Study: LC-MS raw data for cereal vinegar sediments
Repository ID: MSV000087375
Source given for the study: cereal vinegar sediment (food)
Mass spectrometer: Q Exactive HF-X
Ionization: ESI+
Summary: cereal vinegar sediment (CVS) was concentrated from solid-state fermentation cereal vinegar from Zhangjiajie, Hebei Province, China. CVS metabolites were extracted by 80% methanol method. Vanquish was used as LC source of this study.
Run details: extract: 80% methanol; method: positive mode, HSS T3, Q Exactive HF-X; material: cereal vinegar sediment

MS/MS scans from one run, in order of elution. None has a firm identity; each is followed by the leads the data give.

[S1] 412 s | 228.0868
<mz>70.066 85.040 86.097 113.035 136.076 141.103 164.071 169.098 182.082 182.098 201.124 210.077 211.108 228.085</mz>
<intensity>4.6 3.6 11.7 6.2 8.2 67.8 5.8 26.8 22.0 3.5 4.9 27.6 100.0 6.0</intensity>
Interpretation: Tentative composition C10H14NO5+. Another ion of the same compound would help confirm this. Some main peaks are unassigned, so the spectrum may be mixed.

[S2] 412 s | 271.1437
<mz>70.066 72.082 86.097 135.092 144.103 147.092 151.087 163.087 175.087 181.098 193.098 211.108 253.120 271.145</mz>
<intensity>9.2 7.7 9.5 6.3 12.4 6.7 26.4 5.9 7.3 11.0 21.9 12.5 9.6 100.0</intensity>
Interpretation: Tentative composition C16H19N2O2+. Another ion of the same compound would help confirm this.
Assigned peaks: 70.066 = C4H8N+; 72.082 = C4H10N+ (C12H9NO2 lost); 86.097 = C5H12N+ (C11H7NO2 lost); 135.092 = C8H11N2+ (C8H8O2 lost); 144.103 = C7H14NO2+ (C9H5N lost); 147.092 = C9H11N2+ (C7H8O2 lost); 151.087 = C8H11N2O+ (C8H8O lost); 163.087 = C9H11N2O+ (C7H8O lost); 175.087 = C10H11N2O+ (C6H8O lost); 181.098 = C9H13N2O2+ (C7H6 lost); 193.098 = C10H13N2O2+ (C6H6 lost); 271.145 = precursor

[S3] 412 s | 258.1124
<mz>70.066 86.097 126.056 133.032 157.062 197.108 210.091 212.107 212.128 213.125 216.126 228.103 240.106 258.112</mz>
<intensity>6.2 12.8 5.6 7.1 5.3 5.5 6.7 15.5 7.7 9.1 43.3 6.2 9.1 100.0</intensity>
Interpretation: Losses from the precursor: CH2O to 228.103. By mass alone: 126.056 C6H8NO2+, 86.097 C5H12N+, 70.066 C4H8N+.

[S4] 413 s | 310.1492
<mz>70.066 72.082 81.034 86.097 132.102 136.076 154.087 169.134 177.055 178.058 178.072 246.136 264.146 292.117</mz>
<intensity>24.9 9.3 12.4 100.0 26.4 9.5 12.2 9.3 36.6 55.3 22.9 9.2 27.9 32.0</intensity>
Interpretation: Tentative composition C12H24NO8+. Class: Carboxylic acids and derivatives.
Chance of each structure for C12H23NO8 [M+H]+: CC(C)CC(NC(=O)C(O)C(O)C(O)C(O)CO)C(=O)O (29%); 2-(2,3,4,5,6-pentahydroxyhexanoylamino)hexanoic acid, CCCCC(NC(=O)C(O)C(O)C(O)C(O)CO)C(=O)O (5%); none of these (66%)
Assigned peaks: 70.066 = C4H8N+; 72.082 = C4H10N+; 81.034 = C5H5O+; 86.097 = C5H12N+; 132.102 = C6H14NO2+ (C6H10O6 lost); 136.076 = C8H10NO+ (C4H14O7 lost); 154.087 = C8H12NO2+ (C4H12O6 lost); 177.055 = C10H9O3+ (C2H15NO5 lost); 178.072 = C6H12NO5+ (C6H12O3 lost); 264.146 = C11H22NO6+ (CH2O2 lost)

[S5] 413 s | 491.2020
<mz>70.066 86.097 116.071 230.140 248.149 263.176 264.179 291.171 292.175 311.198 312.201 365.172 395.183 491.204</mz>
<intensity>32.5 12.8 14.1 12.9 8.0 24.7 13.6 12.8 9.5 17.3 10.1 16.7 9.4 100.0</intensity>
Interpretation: By mass alone: 116.071 C5H10NO2+, 86.097 C5H12N+, 70.066 C4H8N+.

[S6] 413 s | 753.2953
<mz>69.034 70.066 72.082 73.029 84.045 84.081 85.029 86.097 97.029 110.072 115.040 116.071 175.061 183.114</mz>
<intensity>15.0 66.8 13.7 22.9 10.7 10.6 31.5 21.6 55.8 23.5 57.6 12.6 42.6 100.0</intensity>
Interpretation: By mass alone: 116.071 C5H10NO2+, 115.040 C5H7O3+, 110.072 C5H8N3+, 97.029 C5H5O2+, 86.097 C5H12N+, 85.029 C4H5O2+, 84.081 C5H10N+, 84.045 C4H6NO+, 73.029 C3H5O2+, 72.082 C4H10N+, 70.066 C4H8N+, 69.034 C4H5O+.

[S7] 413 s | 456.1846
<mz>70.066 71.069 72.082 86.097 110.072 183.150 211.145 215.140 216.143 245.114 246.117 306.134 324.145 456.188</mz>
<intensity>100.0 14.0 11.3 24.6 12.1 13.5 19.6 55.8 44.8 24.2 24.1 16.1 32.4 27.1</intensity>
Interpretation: Losses from the precursor: C5H8O4 to 324.145. By mass alone: 110.072 C5H8N3+, 86.097 C5H12N+, 72.082 C4H10N+, 70.066 C4H8N+.

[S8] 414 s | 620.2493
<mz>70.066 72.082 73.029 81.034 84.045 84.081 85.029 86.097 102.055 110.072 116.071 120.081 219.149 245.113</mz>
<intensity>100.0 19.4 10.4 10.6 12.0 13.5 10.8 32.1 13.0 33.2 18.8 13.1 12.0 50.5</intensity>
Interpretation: By mass alone: 120.081 C8H10N+, 116.071 C5H10NO2+, 110.072 C5H8N3+, 102.055 C4H8NO2+, 86.097 C5H12N+, 85.029 C4H5O2+, 84.081 C5H10N+, 84.045 C4H6NO+, 81.034 C5H5O+, 73.029 C3H5O2+, 72.082 C4H10N+, 70.066 C4H8N+.

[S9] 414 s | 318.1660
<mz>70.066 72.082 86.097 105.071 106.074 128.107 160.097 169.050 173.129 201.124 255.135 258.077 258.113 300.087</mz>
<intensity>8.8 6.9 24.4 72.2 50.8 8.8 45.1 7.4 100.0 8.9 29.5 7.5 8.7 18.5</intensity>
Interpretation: Tentative composition C13H24N3O6+. Another ion of the same compound would help confirm this.
Assigned peaks: 70.066 = C4H8N+; 72.082 = C4H10N+; 86.097 = C5H12N+; 105.071 = C8H9+; 128.107 = C7H14NO+ (C6H10N2O5 lost); 160.097 = C7H14NO3+ (C6H10N2O3 lost); 169.050 = C8H9O4+ (C5H15N3O2 lost); 173.129 = C8H17N2O2+ (C5H7NO4 lost); 201.124 = C9H17N2O3+ (C4H7NO3 lost); 255.135 = C12H19N2O4+ (CH5NO2 lost)

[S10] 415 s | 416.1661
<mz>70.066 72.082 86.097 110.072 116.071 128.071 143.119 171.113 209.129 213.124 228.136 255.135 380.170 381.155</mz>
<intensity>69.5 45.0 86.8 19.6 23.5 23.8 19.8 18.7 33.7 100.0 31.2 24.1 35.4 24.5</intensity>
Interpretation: By mass alone: 143.119 C7H15N2O+, 128.071 C6H10NO2+, 116.071 C5H10NO2+, 110.072 C5H8N3+, 86.097 C5H12N+, 72.082 C4H10N+, 70.066 C4H8N+. Candidate ion formulas, none certain: C17H26N3O9+ 0.41.

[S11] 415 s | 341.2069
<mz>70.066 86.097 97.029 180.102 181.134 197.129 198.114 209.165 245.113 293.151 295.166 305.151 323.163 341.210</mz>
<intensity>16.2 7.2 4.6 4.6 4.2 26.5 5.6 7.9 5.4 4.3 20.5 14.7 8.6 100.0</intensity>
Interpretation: Tentative composition C17H29N2O5+. Another ion of the same compound would help confirm this.
Assigned peaks: 70.066 = C4H8N+; 86.097 = C5H12N+; 97.029 = C5H5O2+; 180.102 = C10H14NO2+ (C7H15NO3 lost); 181.134 = C10H17N2O+ (C7H12O4 lost); 197.129 = C10H17N2O2+ (C7H12O3 lost); 198.114 = C10H16NO3+ (C7H13NO2 lost); 209.165 = C12H21N2O+ (C5H8O4 lost); 293.151 = C15H21N2O4+ (C2H8O lost); 295.166 = C15H23N2O4+ (C2H6O lost); 341.210 = precursor

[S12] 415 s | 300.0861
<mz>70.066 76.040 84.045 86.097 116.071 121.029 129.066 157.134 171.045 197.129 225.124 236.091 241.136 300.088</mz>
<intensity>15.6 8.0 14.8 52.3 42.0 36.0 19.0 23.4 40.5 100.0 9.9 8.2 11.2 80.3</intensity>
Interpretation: Losses from the precursor: C5H7NO3 to 171.045. By mass alone: 129.066 C5H9N2O2+, 116.071 C5H10NO2+, 86.097 C5H12N+, 84.045 C4H6NO+, 76.040 C2H6NO2+, 70.066 C4H8N+.

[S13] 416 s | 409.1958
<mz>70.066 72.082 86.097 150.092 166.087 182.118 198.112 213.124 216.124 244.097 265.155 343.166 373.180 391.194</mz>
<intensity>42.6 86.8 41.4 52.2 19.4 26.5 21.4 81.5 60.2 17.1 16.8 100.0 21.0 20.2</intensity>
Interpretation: By mass alone: 150.092 C9H12NO+, 86.097 C5H12N+, 72.082 C4H10N+, 70.066 C4H8N+.

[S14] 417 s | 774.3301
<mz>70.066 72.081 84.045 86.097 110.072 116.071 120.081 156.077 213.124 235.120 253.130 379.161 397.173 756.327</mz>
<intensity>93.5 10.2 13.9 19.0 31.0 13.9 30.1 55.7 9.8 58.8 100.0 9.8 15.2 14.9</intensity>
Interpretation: By mass alone: 156.077 C6H10N3O2+, 120.081 C8H10N+, 116.071 C5H10NO2+, 110.072 C5H8N3+, 86.097 C5H12N+, 84.045 C4H6NO+, 72.081 C4H10N+, 70.066 C4H8N+.

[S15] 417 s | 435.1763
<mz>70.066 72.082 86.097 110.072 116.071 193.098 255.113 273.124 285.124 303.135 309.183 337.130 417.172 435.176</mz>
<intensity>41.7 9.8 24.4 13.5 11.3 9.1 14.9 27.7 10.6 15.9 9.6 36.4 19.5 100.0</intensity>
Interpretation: Losses from the precursor: C5H8O4 to 303.135, C6H10O5 to 273.124. By mass alone: 116.071 C5H10NO2+, 110.072 C5H8N3+, 86.097 C5H12N+, 72.082 C4H10N+, 70.066 C4H8N+.

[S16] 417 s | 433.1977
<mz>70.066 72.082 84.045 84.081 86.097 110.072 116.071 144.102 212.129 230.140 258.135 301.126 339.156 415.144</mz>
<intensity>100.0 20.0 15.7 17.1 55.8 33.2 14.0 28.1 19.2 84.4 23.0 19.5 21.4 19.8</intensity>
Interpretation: By mass alone: 144.102 C7H14NO2+, 116.071 C5H10NO2+, 110.072 C5H8N3+, 86.097 C5H12N+, 84.081 C5H10N+, 84.045 C4H6NO+, 72.082 C4H10N+, 70.066 C4H8N+. Candidate ion formulas, none certain: C22H29N2O7+ 0.08.

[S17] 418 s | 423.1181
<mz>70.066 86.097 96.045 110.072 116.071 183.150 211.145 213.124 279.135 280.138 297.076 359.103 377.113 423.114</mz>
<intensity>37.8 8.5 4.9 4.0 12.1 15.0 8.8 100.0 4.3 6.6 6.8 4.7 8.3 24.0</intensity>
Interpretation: By mass alone: 116.071 C5H10NO2+, 86.097 C5H12N+, 70.066 C4H8N+. Candidate ion formulas, none certain: C14H23N4O9S+ 0.14.

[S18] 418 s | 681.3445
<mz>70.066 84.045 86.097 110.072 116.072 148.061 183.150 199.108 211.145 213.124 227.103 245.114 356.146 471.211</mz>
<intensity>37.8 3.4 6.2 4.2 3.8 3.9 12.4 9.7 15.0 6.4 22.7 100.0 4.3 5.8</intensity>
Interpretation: By mass alone: 86.097 C5H12N+, 70.066 C4H8N+.

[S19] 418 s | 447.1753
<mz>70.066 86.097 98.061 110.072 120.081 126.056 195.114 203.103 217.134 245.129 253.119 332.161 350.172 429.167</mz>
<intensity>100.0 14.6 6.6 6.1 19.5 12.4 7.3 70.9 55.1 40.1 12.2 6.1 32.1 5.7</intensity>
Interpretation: By mass alone: 126.056 C6H8NO2+, 120.081 C8H10N+, 110.072 C5H8N3+, 98.061 C5H8NO+, 86.097 C5H12N+, 70.066 C4H8N+. Candidate ion formulas, none certain: C21H24N6NaO4+ 0.09.

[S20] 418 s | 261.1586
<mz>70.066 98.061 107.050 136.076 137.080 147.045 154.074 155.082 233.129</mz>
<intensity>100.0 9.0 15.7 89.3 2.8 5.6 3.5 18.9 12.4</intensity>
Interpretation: Losses from the precursor: C2H4 to 233.129. By mass alone: 155.082 C7H11N2O2+, 136.076 C8H10NO+, 107.050 C7H7O+, 98.061 C5H8NO+, 70.066 C4H8N+.

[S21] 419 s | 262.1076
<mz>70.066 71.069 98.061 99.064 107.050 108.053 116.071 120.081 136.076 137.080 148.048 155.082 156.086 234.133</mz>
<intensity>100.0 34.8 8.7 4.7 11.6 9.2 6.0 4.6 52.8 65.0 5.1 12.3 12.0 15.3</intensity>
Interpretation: Likely formula C14H15NO4 ([M+H]+, ion C14H16NO4+). A better scan would help confirm this.
Assigned peaks: 70.066 = C4H8N+ (C10H8O4 lost); 98.061 = C5H8NO+ (C9H8O3 lost); 107.050 = C7H7O+ (C7H9NO3 lost); 116.071 = C5H10NO2+ (C9H6O2 lost); 120.081 = C8H10N+ (C6H6O4 lost); 136.076 = C8H10NO+ (C6H6O3 lost)

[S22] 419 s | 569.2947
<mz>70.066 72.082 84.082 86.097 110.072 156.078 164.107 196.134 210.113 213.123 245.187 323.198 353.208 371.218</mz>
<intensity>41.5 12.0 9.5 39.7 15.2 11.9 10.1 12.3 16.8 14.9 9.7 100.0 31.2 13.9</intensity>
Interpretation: By mass alone: 164.107 C10H14NO+, 110.072 C5H8N3+, 86.097 C5H12N+, 72.082 C4H10N+, 70.066 C4H8N+.

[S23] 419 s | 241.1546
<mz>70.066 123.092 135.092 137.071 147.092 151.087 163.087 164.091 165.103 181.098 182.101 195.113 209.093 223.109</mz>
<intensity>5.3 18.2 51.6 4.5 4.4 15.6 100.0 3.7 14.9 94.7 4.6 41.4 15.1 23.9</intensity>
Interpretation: Likely formula C12H20N2O3 ([M+H]+, ion C12H21N2O3+).
Assigned peaks: 70.066 = C4H8N+ (C8H13NO3 lost); 123.092 = C7H11N2+ (C5H10O3 lost); 135.092 = C8H11N2+ (C4H10O3 lost); 137.071 = C7H9N2O+ (C5H12O2 lost); 147.092 = C9H11N2+ (C3H10O3 lost); 151.087 = C8H11N2O+ (C4H10O2 lost); 163.087 = C9H11N2O+ (C3H10O2 lost); 165.103 = C9H13N2O+ (C3H8O2 lost); 181.098 = C9H13N2O2+ (C3H8O lost); 195.113 = C10H15N2O2+ (C2H6O lost)

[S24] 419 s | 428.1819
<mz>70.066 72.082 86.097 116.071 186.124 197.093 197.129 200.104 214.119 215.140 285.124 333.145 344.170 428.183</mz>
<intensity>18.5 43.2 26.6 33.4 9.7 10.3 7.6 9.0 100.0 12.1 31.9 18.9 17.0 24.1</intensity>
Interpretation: Tentative composition C22H26N3O6+.
Chance of each structure for C22H25N3O6 [M+H]+: Hydrocycloprostatin B, COc1ccc2c3c([nH]c2c1)C(C=C(C)C)N1C(=O)C2(O)CCCN2C(=O)C1(O)C3O (13%); none of these (87%)
Assigned peaks: 70.066 = C4H8N+; 72.082 = C4H10N+; 86.097 = C5H12N+; 116.071 = C5H10NO2+; 186.124 = C8H16N3O2+; 197.093 = C9H13N2O3+; 197.129 = C10H17N2O2+; 200.104 = C8H14N3O3+; 214.119 = C9H16N3O3+; 215.140 = C10H19N2O3+; 285.124 = C16H17N2O3+ (C6H9NO3 lost); 333.145 = C17H21N2O5+ (C5H5NO lost); 428.183 = precursor

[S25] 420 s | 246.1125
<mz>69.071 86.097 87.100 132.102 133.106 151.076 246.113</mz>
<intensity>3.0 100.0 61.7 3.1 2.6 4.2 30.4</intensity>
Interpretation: Ion formula C14H16NO3+; adduct and structure open. Another ion of the same compound would help confirm this.

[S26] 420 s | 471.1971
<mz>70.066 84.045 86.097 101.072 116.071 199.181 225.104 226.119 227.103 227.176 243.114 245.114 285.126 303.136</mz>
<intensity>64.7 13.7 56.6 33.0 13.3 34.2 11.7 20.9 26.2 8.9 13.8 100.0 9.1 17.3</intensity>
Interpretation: By mass alone: 116.071 C5H10NO2+, 101.072 C4H9N2O+, 86.097 C5H12N+, 84.045 C4H6NO+, 70.066 C4H8N+.

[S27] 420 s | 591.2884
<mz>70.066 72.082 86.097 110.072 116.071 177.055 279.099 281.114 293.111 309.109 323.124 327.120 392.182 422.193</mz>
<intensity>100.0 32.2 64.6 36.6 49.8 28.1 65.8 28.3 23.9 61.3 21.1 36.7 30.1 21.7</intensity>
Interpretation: By mass alone: 116.071 C5H10NO2+, 110.072 C5H8N3+, 86.097 C5H12N+, 72.082 C4H10N+, 70.066 C4H8N+.

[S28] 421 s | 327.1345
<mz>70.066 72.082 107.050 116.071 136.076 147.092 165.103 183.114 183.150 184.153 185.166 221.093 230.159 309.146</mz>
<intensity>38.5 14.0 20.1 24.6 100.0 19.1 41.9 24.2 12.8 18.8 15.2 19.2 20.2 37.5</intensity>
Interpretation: By mass alone: 165.103 C9H13N2O+, 147.092 C9H11N2+, 136.076 C8H10NO+, 116.071 C5H10NO2+, 107.050 C7H7O+, 72.082 C4H10N+, 70.066 C4H8N+. Candidate ion formulas, none certain: C18H19N2O4+ 0.13.

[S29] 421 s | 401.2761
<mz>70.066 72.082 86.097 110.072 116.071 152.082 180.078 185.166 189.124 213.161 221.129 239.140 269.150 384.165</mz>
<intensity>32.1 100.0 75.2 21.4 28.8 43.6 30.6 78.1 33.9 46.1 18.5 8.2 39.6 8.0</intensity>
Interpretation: Likely formula C19H36N4O5 ([M+H]+, ion C19H37N4O5+). Class: Polypeptides.
Assigned peaks: 70.066 = C4H8N+; 72.082 = C4H10N+; 86.097 = C5H12N+; 110.072 = C5H8N3+; 116.071 = C5H10NO2+; 152.082 = C7H10N3O+; 180.078 = C8H10N3O2+; 185.166 = C10H21N2O+; 189.124 = C8H17N2O3+; 213.161 = C11H21N2O2+ (C8H16N2O3 lost); 239.140 = C12H19N2O3+ (C7H18N2O2 lost); 269.150 = C13H21N2O4+ (C6H16N2O lost)
